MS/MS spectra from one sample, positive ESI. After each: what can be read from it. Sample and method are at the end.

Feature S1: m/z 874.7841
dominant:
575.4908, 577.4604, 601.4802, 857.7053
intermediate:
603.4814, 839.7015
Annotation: Best ion formula, uncertain: C55H104NO6+. Some main peaks are unassigned, so the spectrum may be mixed. RT 29.2 min.

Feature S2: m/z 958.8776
dominant:
601.4982, 659.5820 [C42H77NO4+•], 661.5768 [C42H77O5+], 941.7686
intermediate:
603.5154, 923.7944
minor:
575.4925, 657.6163, 685.5519
Annotation: Best ion formula, uncertain: C61H116NO6+. A better scan would help confirm this. RT 29.2 min.

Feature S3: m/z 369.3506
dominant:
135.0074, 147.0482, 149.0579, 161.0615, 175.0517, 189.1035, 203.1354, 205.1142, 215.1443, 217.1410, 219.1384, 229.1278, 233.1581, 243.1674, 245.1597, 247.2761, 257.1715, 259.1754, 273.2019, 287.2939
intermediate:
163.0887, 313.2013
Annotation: Ion formula C27H45+; adduct and structure open. A better scan would help confirm this. Some main peaks are unassigned, so the spectrum may be mixed. RT 29.3 min.

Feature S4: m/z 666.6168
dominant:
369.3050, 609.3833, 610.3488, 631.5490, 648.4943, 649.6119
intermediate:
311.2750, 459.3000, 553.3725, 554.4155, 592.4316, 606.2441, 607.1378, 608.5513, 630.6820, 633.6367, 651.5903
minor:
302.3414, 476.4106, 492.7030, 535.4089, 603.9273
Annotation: Best ion formula, uncertain: C45H80NO2+. A better scan would help confirm this. Some main peaks are unassigned, so the spectrum may be mixed. RT 29.3 min.

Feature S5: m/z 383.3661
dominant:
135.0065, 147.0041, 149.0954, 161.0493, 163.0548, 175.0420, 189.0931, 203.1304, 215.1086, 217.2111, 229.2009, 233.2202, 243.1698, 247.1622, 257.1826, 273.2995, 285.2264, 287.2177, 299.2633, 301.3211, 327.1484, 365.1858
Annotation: Ion formula C28H47+; adduct and structure open. A better scan would help confirm this. Some main peaks are unassigned, so the spectrum may be mixed. RT 29.3 min.

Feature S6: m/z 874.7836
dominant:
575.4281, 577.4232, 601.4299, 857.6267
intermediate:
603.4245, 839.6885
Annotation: Ion formula C55H104NO6+; adduct and structure open. A better scan would help confirm this. Some main peaks are unassigned, so the spectrum may be mixed. RT 29.3 min.

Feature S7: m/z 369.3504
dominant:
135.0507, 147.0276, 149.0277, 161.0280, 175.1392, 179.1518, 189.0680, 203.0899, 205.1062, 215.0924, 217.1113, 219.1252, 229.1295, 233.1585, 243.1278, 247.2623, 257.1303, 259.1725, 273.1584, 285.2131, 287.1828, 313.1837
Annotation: Ion formula C27H45+; adduct and structure open. A better scan would help confirm this. Some main peaks are unassigned, so the spectrum may be mixed. RT 29.4 min.

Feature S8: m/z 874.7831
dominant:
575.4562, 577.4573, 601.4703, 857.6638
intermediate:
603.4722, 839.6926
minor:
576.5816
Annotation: Ion formula C55H104NO6+; adduct and structure open. A better scan would help confirm this. Some main peaks are unassigned, so the spectrum may be mixed. RT 29.5 min.

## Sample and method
Source: Homo sapiens
Acquired on: LTQ Velos ETD
Clinical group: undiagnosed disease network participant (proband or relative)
Method: LC-MS/MS lipidomics positive mode
Material: blood plasma
Dataset: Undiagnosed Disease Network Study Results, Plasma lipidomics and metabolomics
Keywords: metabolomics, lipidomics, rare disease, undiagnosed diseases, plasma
